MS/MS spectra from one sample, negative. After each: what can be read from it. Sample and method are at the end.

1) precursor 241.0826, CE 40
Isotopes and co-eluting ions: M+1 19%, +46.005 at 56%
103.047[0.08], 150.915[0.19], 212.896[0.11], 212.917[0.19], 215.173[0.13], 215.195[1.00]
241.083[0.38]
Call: Tentative composition C10H13N2O5-. Another ion of the same compound would help confirm this. Some main peaks are unassigned, so the spectrum may be mixed. Retention time: 134 s.

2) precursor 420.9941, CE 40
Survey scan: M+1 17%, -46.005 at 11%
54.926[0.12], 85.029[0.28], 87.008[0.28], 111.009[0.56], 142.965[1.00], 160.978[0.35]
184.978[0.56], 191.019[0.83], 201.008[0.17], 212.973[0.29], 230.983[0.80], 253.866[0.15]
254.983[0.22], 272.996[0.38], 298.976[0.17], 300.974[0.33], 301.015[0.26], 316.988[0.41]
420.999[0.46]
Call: No annotation. Retention time: 133 s.

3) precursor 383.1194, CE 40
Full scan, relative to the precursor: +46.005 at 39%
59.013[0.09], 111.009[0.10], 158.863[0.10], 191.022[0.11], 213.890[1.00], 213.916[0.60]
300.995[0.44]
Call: Tentative composition C14H23O12-. Another ion of the same compound would help confirm this. Some main peaks are unassigned, so the spectrum may be mixed. Retention time: 130 s.

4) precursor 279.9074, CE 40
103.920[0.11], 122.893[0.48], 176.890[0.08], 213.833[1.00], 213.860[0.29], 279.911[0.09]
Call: Reads as inorganic or metal-containing ion. Confidence 0.65. Retention time: 133 s.

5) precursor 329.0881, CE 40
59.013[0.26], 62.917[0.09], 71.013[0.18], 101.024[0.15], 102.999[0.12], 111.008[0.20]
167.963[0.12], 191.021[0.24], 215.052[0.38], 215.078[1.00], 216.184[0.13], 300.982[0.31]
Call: Tentative composition C14H17O9-. A better scan would help confirm this. The spectrum may be mixed. Retention time: 129 s.

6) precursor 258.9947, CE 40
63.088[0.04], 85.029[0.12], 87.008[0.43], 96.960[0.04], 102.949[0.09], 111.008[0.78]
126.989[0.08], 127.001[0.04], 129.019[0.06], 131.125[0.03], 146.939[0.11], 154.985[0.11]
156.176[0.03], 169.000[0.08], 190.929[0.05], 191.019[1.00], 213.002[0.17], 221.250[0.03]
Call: Unassigned. The spectrum may be mixed. Retention time: 131 s.

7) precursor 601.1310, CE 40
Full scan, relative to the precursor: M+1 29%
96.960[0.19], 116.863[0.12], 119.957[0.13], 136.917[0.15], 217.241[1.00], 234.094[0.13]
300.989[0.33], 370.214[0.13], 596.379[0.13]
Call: Reads as inorganic or metal-containing ion. A better scan would help confirm this. Confidence 0.78. Retention time: 130 s.

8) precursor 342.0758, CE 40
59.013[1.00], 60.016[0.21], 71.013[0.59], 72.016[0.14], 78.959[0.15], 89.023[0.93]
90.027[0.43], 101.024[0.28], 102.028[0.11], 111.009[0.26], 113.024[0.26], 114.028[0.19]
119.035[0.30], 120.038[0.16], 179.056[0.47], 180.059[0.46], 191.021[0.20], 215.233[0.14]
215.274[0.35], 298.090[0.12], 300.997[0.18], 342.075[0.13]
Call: No confident match or formula. The spectrum may be mixed. Retention time: 129 s.

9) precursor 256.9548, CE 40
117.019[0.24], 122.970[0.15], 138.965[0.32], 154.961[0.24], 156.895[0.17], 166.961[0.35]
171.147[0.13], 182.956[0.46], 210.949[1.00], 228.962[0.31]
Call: Reads as inorganic or metal-containing ion. Confidence 0.80. The spectrum may be mixed. Retention time: 128 s.

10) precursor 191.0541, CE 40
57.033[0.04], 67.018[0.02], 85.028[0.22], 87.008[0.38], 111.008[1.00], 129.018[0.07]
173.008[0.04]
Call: No confident match or formula. The spectrum may be mixed. Retention time: 130 s.

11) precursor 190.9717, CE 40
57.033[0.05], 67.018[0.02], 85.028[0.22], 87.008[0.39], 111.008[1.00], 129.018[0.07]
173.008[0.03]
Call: Unassigned. The spectrum may be mixed. Retention time: 130 s.

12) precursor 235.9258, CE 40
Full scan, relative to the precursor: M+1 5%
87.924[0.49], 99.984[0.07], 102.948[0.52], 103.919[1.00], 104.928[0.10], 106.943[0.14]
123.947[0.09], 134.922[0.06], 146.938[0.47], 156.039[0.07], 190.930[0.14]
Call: Reads as inorganic or metal-containing ion. Confidence 0.80. Retention time: 129 s.

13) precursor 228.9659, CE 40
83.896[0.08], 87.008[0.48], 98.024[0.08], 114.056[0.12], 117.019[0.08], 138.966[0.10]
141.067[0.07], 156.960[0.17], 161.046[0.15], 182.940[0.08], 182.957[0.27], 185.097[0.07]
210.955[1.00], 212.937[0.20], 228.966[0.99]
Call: Reads as inorganic or metal-containing ion. Confidence 0.80. The spectrum may be mixed. Retention time: 131 s.

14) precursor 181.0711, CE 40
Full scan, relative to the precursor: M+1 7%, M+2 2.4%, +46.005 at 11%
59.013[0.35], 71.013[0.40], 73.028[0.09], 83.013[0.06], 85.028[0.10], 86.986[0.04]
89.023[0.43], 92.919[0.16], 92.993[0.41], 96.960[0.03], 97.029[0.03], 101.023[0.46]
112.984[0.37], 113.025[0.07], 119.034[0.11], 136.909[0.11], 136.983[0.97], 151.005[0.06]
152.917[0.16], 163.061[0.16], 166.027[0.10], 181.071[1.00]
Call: Composition C6H13O6-; not identified further. Retention time: 132 s.

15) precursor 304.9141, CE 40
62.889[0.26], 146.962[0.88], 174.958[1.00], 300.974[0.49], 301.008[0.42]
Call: Reads as inorganic or metal-containing ion. Confidence 0.65. Retention time: 131 s.

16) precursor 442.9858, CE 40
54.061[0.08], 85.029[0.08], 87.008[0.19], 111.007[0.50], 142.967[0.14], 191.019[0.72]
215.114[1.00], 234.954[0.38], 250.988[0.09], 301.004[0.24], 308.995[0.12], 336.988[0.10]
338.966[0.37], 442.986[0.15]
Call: Unknown. The spectrum may be mixed. Retention time: 132 s.

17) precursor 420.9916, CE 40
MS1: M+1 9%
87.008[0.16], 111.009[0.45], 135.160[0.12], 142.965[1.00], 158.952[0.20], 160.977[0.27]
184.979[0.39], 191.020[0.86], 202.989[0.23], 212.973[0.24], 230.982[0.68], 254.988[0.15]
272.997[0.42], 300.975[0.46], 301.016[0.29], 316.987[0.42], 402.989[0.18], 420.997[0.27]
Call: Unknown. Retention time: 132 s.

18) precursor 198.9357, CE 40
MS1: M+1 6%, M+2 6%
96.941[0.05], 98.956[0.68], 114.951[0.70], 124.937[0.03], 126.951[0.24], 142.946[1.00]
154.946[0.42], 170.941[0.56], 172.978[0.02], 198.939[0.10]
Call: Reads as inorganic or metal-containing ion. Confidence 0.80. Retention time: 131 s.

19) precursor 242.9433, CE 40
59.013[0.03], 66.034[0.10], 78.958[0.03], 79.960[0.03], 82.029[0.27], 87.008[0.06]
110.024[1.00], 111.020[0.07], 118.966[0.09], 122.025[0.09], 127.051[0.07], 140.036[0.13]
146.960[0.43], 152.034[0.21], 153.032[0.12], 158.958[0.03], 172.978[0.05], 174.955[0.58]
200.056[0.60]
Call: No annotation. The spectrum may be mixed. Retention time: 132 s.

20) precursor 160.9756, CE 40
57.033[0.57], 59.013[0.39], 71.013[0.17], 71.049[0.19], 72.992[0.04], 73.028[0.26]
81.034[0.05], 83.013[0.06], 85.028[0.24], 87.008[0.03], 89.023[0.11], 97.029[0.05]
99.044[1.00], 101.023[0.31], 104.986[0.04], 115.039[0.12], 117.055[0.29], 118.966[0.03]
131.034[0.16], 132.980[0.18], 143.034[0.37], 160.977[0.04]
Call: No confident match or formula. The spectrum may be mixed. Retention time: 130 s.

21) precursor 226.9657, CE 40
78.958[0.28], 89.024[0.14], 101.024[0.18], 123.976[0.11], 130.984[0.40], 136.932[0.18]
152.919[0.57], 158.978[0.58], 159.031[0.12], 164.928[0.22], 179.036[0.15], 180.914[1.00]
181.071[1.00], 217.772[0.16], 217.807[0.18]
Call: Reads as inorganic or metal-containing ion. Confidence 0.80. The spectrum may be mixed. Retention time: 129 s.

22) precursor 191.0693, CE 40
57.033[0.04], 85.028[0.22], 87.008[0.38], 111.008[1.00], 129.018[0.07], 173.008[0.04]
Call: No annotation. The spectrum may be mixed. Retention time: 130 s.

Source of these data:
Source: Triticum aestivum
Instrument: Thermo Q Exactive HF-X Orbitrap
Preparation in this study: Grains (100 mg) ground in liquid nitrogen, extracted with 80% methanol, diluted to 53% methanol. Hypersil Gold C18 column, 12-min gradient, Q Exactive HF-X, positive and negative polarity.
This injection: extract: 80% methanol; material: grain; strain: Zhengmai 7698; method: negative polarity, C18; cultivar: ZM7698
Title: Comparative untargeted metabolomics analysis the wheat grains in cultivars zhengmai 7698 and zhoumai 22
